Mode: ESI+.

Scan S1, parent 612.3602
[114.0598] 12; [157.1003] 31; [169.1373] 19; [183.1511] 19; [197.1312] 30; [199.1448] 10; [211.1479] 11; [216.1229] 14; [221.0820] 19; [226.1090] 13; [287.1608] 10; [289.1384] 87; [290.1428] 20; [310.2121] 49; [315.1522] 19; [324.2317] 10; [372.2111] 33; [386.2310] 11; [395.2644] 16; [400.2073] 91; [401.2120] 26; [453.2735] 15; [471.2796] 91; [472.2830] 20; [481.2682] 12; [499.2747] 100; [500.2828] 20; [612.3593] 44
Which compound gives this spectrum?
Ion C29H50N5O9+, likely [M+H]+ of C29H49N5O9; structure open. Likely class: Peptidomimetics. Eluted at 229 s.
Peak assignments: 183.1511: C10H19N2O+ | 199.1448: C10H19N2O2+ | 211.1479: C16H19+ | 287.1608: C13H23N2O5+ | 289.1384: C7H21N4O8+ | 372.2111: C12H30N5O8+ | 386.2310: C18H32N3O6+ | 453.2735: C22H37N4O6+ | 481.2682: C23H37N4O7+ | 500.2828: C23H40N4O8+• | 612.3593: C29H50N5O9+ precursor

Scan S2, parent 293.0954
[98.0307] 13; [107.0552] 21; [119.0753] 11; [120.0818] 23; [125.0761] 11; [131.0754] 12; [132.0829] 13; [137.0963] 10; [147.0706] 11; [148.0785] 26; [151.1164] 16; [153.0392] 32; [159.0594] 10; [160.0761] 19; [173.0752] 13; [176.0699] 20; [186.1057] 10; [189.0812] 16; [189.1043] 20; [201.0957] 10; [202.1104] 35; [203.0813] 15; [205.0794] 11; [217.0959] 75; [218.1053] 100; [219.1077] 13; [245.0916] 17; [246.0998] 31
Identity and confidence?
Ion C14H17N2O3S+, likely [M+H]+ of C14H16N2O3S; structure open. Eluted at 230 s.

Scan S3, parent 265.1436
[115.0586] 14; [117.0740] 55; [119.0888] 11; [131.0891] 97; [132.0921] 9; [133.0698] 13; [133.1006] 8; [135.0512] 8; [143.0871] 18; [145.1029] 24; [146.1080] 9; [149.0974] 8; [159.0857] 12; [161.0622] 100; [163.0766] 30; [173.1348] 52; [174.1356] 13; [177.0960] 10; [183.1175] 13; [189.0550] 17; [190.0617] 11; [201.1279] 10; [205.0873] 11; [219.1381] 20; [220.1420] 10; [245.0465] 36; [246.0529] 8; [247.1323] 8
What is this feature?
Ion C15H21O4+, likely [M+H]+ of C15H20O4; structure open. Some main peaks are unassigned, so the spectrum may be mixed. Eluted at 236 s.

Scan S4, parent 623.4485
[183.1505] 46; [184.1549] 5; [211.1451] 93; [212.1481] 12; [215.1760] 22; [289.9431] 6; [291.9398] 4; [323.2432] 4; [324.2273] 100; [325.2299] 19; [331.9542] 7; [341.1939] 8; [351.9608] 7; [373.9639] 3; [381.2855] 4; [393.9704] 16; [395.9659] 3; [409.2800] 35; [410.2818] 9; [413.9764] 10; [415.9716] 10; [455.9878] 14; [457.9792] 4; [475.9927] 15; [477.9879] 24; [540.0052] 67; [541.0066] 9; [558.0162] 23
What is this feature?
Tentatively CCC(C)C(NC(=O)C1CCCN1)C(=O)NC(CC(C)C)C(=O)NC(C)(C)C(=O)N1CCCC1C(=O)NC(CO)CC(C)C or a related isomer (C32H58N6O6, [M+H]+). Eluted at 237 s.
Peak assignments: 183.1505: C10H19N2O+ | 211.1451: C11H19N2O2+ | 215.1760: C11H23N2O2+
Possible structures for C32H58N6O6 [M+H]+ (probability): CCC(C)C(NC(=O)C1CCCN1)C(=O)NC(CC(C)C)C(=O)NC(C)(C)C(=O)N1CCCC1C(=O)NC(CO)CC(C)C 0.20 | not listed 0.80

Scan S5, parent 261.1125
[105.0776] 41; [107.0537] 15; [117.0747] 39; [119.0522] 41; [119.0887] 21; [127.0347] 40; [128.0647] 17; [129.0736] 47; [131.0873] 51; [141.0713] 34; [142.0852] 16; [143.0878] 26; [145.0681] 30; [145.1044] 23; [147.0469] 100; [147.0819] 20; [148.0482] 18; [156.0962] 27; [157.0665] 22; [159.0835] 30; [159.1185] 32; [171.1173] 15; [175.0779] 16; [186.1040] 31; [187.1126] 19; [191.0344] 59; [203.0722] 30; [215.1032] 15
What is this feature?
Losses from the precursor: C2H2O3 to 187.1126. By mass alone: 159.1185 C12H15+, 141.0713 C11H9+, 131.0873 C10H11+. Eluted at 242 s.

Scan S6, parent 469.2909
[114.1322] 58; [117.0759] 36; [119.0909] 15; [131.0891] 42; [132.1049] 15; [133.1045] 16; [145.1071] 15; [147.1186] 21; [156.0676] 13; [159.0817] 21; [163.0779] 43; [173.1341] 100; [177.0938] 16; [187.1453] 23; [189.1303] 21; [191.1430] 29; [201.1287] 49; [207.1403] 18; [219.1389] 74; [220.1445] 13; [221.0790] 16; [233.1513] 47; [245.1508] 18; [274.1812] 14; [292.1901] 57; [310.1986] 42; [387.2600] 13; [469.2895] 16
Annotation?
By mass alone: 173.1341 C13H17+, 147.1186 C11H15+. Eluted at 244 s.

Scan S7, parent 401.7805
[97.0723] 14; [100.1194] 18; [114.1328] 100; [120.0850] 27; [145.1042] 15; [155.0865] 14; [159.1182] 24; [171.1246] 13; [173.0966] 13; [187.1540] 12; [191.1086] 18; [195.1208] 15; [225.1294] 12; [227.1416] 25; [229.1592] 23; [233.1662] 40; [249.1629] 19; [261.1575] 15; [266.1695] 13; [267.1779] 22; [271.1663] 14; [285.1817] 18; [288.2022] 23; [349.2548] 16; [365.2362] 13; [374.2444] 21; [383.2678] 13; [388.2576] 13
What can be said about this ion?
By mass alone: 159.1182 C12H15+, 155.0865 C12H11+. Eluted at 246 s.

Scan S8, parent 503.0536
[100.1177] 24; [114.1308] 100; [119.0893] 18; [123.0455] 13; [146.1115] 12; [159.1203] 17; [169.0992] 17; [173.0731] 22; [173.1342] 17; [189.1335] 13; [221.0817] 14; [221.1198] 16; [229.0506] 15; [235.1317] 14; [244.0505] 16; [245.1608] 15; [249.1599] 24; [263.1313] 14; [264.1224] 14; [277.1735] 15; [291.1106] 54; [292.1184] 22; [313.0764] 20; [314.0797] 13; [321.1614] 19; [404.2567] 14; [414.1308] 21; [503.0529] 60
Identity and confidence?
By mass alone: 173.1342 C13H17+, 123.0455 C7H7O2+. Eluted at 247 s.

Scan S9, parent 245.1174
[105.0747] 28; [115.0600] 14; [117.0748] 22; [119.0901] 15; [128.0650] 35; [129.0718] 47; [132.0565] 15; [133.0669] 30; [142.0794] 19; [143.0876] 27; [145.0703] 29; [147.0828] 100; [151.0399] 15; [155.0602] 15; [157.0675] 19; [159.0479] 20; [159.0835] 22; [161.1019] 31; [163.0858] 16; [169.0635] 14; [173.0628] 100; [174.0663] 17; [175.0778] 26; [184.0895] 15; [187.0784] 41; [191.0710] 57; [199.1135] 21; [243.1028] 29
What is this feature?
The ion is C15H17O3+. Some main peaks are unassigned, so the spectrum may be mixed. Eluted at 254 s.

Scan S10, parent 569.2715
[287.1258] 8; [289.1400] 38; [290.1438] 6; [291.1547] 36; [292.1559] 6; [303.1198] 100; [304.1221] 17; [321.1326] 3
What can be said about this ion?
Ion C30H42NaO9+, likely [M+Na]+ of C30H42O9; structure open. Eluted at 255 s.
Peak assignments: 287.1258: C15H20NaO4+

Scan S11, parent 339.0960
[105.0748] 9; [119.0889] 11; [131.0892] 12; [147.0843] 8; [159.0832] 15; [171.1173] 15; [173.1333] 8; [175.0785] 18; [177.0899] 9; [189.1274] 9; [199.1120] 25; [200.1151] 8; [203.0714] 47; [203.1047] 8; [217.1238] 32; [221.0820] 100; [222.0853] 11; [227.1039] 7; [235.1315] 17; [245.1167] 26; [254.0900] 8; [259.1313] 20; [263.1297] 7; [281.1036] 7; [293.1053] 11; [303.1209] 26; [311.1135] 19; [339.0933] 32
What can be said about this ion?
Likely Heptelidic acid chlorohydrin, CC(C)C1CCC(O)(CCl)C2C(=O)OCC(C(=O)O)=CC12 or a close isomer (C15H21ClO5, [M+Na]+). Likely class: Prenol lipids. Eluted at 256 s.
Peak assignments: 171.1173: C13H15+ | 173.1333: C13H17+ | 177.0899: C9H14NaO2+ | 203.0714: C12H11O3+ | 203.1047: C11H16NaO2+ | 217.1238: C14H17O2+ | 221.0820: C12H13O4+ | 227.1039: C13H16NaO2+ | 235.1315: C12H20NaO3+ | 259.1313: C14H20NaO3+ | 263.1297: C15H19O4+ | 303.1209: C15H20NaO5+
Possible structures for C15H21ClO5 [M+Na]+ (probability): Heptelidic acid chlorohydrin, CC(C)C1CCC(O)(CCl)C2C(=O)OCC(C(=O)O)=CC12 0.50 | not listed 0.50

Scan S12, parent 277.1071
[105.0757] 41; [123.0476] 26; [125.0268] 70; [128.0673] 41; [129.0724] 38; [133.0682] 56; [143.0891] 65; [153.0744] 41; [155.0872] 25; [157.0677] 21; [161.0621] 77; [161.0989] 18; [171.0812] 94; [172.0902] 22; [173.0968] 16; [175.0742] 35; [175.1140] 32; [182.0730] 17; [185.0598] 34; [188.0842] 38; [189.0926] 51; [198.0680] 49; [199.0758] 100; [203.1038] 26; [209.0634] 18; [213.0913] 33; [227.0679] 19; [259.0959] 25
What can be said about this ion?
Ion C15H17O5+, likely [M+H]+ of C15H16O5; structure open. Eluted at 262 s.

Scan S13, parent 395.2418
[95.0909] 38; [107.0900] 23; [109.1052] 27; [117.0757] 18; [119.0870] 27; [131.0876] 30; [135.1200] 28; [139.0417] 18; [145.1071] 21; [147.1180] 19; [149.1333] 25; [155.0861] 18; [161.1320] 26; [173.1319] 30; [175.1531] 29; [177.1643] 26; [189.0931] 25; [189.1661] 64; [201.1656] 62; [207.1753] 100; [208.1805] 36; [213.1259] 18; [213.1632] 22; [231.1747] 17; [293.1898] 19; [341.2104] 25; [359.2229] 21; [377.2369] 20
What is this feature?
Tentative composition C22H35O6+. Eluted at 270 s.
Peak assignments: 119.0870: C9H11+ | 147.1180: C11H15+ | 149.1333: C11H17+ | 155.0861: C12H11+ | 177.1643: C13H21+ | 189.0931: C12H13O2+ | 189.1661: C14H21+ | 201.1656: C15H21+ | 207.1753: C14H23O+ | 231.1747: C16H23O+ | 293.1898: C21H25O+ | 341.2104: C22H29O3+ | 359.2229: C22H31O4+ | 377.2369: C22H33O5+

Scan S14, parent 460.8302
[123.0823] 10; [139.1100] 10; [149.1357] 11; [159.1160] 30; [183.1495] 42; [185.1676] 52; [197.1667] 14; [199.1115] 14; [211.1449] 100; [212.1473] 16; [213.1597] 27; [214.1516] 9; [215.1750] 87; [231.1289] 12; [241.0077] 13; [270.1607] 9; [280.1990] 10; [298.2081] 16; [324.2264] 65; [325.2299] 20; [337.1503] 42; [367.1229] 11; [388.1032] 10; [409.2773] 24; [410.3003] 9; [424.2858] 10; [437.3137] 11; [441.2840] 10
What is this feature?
By mass alone: 123.0823 C8H11O+. Eluted at 273 s.

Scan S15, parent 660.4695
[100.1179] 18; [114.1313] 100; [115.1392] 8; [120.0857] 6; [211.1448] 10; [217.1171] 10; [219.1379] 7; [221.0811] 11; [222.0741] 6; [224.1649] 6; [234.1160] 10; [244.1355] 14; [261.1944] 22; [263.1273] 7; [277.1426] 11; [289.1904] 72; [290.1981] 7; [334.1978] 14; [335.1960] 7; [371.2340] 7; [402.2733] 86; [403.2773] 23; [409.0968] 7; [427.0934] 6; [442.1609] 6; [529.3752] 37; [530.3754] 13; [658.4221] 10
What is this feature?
Tentative composition C36H62N5O6+. Eluted at 278 s.
Peak assignments: 211.1448: C11H19N2O2+ | 221.0811: C12H13O4+ | 222.0741: C6H12N3O6+ | 224.1649: C13H22NO2+ | 244.1355: C15H18NO2+ | 261.1944: C11H25N4O3+ | 277.1426: C11H21N2O6+ | 334.1978: C14H28N3O6+ | 371.2340: C22H31N2O3+ | 402.2733: C18H36N5O5+ | 529.3752: C30H49N4O4+

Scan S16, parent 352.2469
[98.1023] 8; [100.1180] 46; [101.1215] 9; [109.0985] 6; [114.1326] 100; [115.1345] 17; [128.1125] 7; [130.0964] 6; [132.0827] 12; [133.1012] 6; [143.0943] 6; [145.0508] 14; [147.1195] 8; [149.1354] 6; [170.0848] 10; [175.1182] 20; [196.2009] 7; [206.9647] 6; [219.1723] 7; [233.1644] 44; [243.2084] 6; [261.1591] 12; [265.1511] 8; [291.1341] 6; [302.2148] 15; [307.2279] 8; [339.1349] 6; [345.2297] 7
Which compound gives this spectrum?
By mass alone: 132.0827 C9H10N+. Eluted at 279 s.

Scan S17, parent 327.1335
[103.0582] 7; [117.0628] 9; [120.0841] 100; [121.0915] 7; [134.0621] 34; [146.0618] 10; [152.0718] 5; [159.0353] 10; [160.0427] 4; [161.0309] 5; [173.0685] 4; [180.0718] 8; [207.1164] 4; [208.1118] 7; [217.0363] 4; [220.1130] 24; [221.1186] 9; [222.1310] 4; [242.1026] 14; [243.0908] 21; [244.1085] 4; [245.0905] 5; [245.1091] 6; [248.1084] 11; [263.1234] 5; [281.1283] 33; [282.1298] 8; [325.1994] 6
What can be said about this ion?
Ion C18H19N2O4+, likely [M+H]+ of C18H18N2O4; structure open. Some main peaks are unassigned, so the spectrum may be mixed. Eluted at 282 s.

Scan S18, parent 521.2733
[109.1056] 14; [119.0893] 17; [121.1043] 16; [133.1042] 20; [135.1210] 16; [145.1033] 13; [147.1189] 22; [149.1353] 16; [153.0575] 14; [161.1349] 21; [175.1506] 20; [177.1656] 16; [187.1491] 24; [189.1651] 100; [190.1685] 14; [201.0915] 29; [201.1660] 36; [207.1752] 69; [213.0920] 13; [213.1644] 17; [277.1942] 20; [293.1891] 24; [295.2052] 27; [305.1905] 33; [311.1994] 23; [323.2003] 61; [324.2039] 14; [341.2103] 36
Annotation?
Ion C28H41O9+, likely [M+H]+ of C28H40O9; structure open. Eluted at 291 s.
Peak assignments: 147.1189: C11H15+ | 177.1656: C13H21+ | 187.1491: C14H19+ | 189.1651: C14H21+ | 201.0915: C13H13O2+ | 201.1660: C15H21+ | 207.1752: C14H23O+ | 213.0920: C14H13O2+ | 213.1644: C16H21+ | 295.2052: C21H27O+ | 323.2003: C22H27O2+

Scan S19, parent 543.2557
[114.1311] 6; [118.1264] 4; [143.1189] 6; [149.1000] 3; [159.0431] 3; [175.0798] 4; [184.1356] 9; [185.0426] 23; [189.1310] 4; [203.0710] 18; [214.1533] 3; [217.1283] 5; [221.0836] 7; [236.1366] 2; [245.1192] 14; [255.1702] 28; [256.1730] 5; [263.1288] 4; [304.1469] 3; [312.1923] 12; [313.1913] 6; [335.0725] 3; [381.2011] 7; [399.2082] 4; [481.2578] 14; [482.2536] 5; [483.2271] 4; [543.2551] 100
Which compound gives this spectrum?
The ion is C28H40NaO9+. This ion alone may not settle the call. Eluted at 292 s.

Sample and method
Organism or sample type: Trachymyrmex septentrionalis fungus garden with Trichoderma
MS platform: impact
Extract: dichloromethane-methanol 2:1
Treatment: Trichoderma sp. JKS1884
Material: fungus garden
Data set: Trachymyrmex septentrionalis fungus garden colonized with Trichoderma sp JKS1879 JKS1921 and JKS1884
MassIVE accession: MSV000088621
